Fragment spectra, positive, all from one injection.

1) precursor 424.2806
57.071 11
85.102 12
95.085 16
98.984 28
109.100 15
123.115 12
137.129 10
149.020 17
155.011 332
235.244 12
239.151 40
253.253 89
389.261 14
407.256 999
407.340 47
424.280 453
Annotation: Candidate ion formulas, none certain: C20H43NO6P+ (77% of fragment height); C25H39NNaO3+ (87% of fragment height). Under C20H43NO6P+: peaks explained: 407.256 C20H40O6P+, 253.253 C17H33O+, 155.011 C3H8O5P+. Precursor loses NH3 to 407.256. RT = 102 s

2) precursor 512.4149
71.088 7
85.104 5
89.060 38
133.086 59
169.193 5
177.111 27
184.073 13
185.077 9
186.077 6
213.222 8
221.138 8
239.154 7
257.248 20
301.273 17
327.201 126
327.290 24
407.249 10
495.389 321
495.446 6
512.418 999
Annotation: Likely formula C26H54O8 ([M+NH4]+, ion C26H58NO8+). Likely class: Organooxygen compounds. This scan alone may not settle the call. Estimated probability 0.89. RT = 103 s.
Peaks:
m/z 512.418 C26H58NO8+ (precursor)
m/z 495.389 C26H55O8+ (loss of NH3)
m/z 327.201 C14H31O8+
m/z 257.248 C16H33O2+
m/z 177.111 C8H17O4+
m/z 133.086 C6H13O3+
m/z 89.060 C4H9O2+
Structure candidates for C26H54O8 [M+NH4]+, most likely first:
16% Dodecylheptaglycol, CCCCCCCCCCCCOCCOCCOCCOCCOCCOCCOCCO
6% CCCCCCCCCCC(C)OCCOCCOCCOCCOCCOCCOCCO (in silico)
5% CCCCCCCC(CCCC)OCCOCCOCCOCCOCCOCCOCCO
73% something else

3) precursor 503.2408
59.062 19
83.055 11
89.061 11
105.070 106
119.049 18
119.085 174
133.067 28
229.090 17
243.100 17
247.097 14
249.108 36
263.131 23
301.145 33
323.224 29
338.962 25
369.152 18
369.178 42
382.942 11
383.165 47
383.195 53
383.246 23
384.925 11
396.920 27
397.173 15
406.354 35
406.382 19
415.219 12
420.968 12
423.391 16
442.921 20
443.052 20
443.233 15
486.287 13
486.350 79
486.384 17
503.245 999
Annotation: Small ions: 105.070 C8H9+, 89.061 C4H9O2+. RT = 102 s

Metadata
Study design: Untargeted lipidomics compares hepatic lipid profiles of wild type and knockout mice fed a high fat diet for 10 weeks. Each sample pooled liver tissue from three mice of the same group.
Sample metadata: method: QTOF positive mode; material: lipid standards; run type: standard
Title: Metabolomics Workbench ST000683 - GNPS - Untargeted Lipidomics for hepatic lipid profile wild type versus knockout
